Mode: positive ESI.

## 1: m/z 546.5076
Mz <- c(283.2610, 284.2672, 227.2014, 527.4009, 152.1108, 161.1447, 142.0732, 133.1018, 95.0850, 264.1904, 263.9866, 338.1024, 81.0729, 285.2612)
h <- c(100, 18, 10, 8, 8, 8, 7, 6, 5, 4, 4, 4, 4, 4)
label <- c("C18H35O2+", NA, NA, NA, NA, NA, NA, NA, "C7H11+", NA, NA, NA, NA, NA)
What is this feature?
Ion C32H68NO5+, likely [M+NH4]+ of C32H64O5; structure open. Class: Fatty Acyls. A better scan would help confirm this. tR 12.5 min.
Chance of each structure for C32H64O5 [M+NH4]+: 0.38 2-[2-(2-decoxyethoxy)ethoxy]ethyl hexadecanoate, CCCCCCCCCCCCCCCC(=O)OCCOCCOCCOCCCCCCCCCC; 0.62 other

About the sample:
Organism: Homo sapiens
Acquired on: maXis
Study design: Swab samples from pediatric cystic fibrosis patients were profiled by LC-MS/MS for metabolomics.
Clinical group: pediatric cystic fibrosis
Method: maXis LC-MS/MS
Title: Pediatric CF samples
MassIVE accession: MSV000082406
